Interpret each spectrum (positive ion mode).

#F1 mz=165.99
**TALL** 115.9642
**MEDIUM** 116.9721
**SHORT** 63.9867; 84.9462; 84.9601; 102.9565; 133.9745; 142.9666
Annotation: Reads as inorganic or metal-containing ion. Confidence 0.80. Eluted at 5.3 min.

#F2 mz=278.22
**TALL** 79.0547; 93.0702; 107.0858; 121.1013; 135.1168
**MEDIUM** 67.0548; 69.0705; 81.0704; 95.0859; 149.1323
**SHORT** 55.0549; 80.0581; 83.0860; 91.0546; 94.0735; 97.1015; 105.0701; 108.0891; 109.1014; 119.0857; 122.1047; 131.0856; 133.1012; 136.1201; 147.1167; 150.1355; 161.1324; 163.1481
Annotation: Tentative composition C18H29O2+. The selected precursor is its M+1 isotope peak. Confidence 0.79. Eluted at 5.3 min.

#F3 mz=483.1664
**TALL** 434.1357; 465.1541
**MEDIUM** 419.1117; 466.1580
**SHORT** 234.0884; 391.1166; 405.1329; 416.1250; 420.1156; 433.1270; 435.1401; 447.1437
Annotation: Unassigned. Eluted at 5.2 min.

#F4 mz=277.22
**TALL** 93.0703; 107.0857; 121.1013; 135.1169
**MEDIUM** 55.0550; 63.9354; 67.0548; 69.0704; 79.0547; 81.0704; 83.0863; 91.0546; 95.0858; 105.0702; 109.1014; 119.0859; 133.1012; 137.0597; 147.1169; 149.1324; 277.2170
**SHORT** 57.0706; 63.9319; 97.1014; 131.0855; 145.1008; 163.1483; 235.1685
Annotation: Low-mass fragments fit 69.0704 C5H9+, 67.0548 C5H7+. Eluted at 5.2 min.

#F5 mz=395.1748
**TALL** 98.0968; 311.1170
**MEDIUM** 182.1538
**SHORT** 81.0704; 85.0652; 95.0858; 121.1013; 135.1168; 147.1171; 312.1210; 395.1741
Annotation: Low-mass fragments fit 98.0968 C6H12N+. Eluted at 5.3 min.

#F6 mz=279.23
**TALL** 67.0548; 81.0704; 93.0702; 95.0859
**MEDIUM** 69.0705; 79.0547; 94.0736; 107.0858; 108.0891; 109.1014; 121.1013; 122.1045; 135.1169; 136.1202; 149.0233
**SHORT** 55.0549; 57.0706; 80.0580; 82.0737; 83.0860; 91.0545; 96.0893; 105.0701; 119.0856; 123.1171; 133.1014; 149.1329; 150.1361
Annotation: Low-mass fragments fit 135.1169 C10H15+, 121.1013 C9H13+, 119.0856 C9H11+, 83.0860 C6H11+, 79.0547 C6H7+, 69.0705 C5H9+, 67.0548 C5H7+, 55.0549 C4H7+. Eluted at 5.3 min.

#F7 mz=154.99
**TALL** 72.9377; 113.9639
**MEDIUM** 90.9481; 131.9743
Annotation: Reads as inorganic or metal-containing ion. Confidence 0.80. Eluted at 5.3 min.

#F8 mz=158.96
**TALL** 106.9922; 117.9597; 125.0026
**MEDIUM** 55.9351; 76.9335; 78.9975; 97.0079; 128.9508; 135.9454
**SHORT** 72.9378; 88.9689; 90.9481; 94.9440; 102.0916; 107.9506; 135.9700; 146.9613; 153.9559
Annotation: Probably not a sample metabolite as such: calcium adduct ion, CaC4H2NO2Na+. Confidence 0.69. Eluted at 5.2 min.

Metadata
Species: Euphorbiaceae
Instrument: Q-Exactive Plus
Preparation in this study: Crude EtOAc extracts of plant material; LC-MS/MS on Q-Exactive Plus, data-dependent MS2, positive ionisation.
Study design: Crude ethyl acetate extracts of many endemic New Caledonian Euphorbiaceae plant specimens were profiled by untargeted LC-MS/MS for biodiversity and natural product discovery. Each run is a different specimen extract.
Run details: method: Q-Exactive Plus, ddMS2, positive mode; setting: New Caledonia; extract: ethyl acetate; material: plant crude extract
Dataset: New Caledonian Euphorbiaceae part2
MassIVE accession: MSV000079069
